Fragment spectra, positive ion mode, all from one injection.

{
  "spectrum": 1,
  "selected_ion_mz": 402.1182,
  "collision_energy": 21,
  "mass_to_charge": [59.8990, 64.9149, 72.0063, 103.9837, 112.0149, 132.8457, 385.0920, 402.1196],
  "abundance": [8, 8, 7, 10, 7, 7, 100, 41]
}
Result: Ion formula probably C20H20NO8+. Another ion of the same compound would help confirm this. Retention 2.7 min.
Peak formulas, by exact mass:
  402.1196 = C20H20NO8+ precursor
  385.0920 = C20H17O8+ loss of NH3

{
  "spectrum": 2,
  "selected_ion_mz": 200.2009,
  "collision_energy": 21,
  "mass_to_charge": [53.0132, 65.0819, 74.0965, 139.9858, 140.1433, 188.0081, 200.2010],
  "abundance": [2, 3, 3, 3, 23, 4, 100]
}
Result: Formula: undetermined. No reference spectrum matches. Retention 2.6 min.

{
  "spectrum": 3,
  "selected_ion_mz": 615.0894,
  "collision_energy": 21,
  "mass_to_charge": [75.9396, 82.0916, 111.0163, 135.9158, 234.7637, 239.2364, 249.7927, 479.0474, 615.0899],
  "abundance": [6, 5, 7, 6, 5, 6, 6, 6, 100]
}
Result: Ion formula probably C30H24KO12+. Another ion of the same compound would help confirm this. Retention 2.6 min.

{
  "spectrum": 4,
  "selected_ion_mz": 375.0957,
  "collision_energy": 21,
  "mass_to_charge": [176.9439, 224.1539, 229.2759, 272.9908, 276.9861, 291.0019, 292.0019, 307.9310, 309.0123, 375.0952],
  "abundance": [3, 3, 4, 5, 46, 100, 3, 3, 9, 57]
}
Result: Tentative formulas, best first: C20H24BrO2+ 0.37. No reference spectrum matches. Retention 2.6 min.

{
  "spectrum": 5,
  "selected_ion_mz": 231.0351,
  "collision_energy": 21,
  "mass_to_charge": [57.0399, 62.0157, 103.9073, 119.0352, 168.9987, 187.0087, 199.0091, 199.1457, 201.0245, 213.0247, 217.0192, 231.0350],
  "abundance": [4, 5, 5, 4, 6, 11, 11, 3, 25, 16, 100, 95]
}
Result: Likely metal adduct ion. Retention 2.6 min.

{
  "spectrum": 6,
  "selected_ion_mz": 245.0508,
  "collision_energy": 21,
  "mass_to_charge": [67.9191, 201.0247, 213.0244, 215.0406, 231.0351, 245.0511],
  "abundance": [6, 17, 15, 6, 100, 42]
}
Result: Neutral losses: CH4O to 213.0244. Tentative formulas, best first: C10H14ClN2OS+ 0.63. If right, neutral C10H13ClN2OS, [M+H]+. If C10H14ClN2OS+: fragment formulas: 231.0351 C9H12ClN2OS+, 215.0406 C9H12ClN2S+, 213.0244 C9H10ClN2S+, 201.0247 C8H10ClN2S+. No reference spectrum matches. Retention 2.6 min.

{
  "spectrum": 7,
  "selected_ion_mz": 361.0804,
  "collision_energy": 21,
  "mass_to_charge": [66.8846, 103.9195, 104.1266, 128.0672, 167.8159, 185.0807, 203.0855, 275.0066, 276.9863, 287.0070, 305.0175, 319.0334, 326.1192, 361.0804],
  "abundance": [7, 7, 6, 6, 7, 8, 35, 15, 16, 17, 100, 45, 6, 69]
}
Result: Likely metal adduct ion. Retention 2.6 min.

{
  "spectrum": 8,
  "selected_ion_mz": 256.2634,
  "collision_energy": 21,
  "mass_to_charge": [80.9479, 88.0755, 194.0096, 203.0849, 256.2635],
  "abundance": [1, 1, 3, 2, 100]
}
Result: Ion formula C16H34NO+; adduct and structure open. A better scan would help confirm this. Retention 2.6 min.

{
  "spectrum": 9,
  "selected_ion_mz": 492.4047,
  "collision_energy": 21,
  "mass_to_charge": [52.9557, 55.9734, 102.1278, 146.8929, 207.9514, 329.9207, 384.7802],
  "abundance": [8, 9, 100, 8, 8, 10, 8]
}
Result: Ion formula probably C30H54NO4+. Retention 2.6 min.
Peak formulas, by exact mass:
  102.1278 = C6H16N+

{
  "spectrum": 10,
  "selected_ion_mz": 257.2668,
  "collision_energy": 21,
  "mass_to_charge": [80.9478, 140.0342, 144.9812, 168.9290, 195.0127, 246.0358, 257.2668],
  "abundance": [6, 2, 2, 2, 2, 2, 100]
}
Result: Ion formula probably C16H34NO+. What was isolated is the M+1 isotope of that ion. Retention 2.6 min.

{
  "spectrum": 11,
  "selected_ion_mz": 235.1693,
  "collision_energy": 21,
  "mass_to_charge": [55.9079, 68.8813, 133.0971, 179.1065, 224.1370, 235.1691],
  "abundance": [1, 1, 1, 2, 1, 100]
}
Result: Ion formula probably C15H23O2+. Retention 2.7 min.

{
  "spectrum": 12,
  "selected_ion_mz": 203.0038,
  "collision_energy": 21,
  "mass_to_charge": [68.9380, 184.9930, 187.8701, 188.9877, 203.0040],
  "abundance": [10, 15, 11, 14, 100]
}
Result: Likely inorganic or metal-containing ion. Retention 2.6 min.

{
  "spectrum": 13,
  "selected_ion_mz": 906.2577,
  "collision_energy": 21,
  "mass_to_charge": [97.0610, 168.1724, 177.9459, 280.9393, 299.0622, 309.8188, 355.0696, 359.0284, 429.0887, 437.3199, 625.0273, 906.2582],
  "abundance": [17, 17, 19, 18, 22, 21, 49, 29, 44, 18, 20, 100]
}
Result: Likely siloxane background ion. A better scan would help confirm this. Retention 2.7 min.

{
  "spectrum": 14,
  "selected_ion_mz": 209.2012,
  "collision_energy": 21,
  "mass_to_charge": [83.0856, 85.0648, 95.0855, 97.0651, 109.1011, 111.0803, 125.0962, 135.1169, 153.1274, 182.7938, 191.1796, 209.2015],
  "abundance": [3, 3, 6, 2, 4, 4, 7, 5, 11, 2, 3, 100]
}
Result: Formula: undetermined. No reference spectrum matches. The spectrum may be mixed. Retention 2.7 min.

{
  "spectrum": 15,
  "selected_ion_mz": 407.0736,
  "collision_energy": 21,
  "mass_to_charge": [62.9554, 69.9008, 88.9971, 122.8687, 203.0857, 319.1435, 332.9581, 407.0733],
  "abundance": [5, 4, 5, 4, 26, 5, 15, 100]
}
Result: Ion formula probably C20H16NaO8+. Another ion of the same compound would help confirm this. Retention 2.7 min.

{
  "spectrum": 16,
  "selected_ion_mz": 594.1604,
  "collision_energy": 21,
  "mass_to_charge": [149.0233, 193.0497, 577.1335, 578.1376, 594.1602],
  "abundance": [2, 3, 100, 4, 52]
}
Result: Ion formula probably C30H28NO12+. Retention 2.6 min.
Peak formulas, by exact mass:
  594.1602 = C30H28NO12+ precursor
  577.1335 = C30H25O12+ loss of NH3

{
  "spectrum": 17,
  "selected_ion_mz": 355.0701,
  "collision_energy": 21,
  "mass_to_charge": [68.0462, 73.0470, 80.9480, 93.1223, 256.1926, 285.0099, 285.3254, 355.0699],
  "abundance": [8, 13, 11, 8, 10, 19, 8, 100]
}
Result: Likely siloxane background ion. A better scan would help confirm this. Retention 2.7 min.

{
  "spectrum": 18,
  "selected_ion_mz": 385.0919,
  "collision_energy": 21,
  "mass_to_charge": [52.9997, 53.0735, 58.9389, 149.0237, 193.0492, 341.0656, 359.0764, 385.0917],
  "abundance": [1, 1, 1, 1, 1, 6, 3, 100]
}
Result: Ion formula probably C20H17O8+. Retention 2.6 min.
Peak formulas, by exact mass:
  385.0917 = C20H17O8+ precursor
  359.0764 = C18H15O8+ loss of C2H2
  341.0656 = C18H13O7+ loss of C2H4O
  193.0492 = C10H9O4+
  149.0237 = C8H5O3+

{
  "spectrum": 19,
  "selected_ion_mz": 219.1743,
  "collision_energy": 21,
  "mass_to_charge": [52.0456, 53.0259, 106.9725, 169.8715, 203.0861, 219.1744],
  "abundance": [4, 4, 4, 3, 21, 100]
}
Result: Ion formula probably C15H23O+. A better scan would help confirm this. Retention 2.6 min.

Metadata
Species: Homo sapiens; human cytomegalovirus
Mass spectrometer: Thermo Orbitrap Exploris 240
Preparation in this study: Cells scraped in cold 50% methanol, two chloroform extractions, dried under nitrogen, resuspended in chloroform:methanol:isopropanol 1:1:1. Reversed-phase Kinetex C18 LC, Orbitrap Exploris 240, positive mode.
Material: cultured primary fibroblast cells
Strain: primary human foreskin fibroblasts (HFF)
Treatment: HCMV infection with vehicle (water)
Method: positive mode, reversed phase C18
Time: 72 hours post infection
Title: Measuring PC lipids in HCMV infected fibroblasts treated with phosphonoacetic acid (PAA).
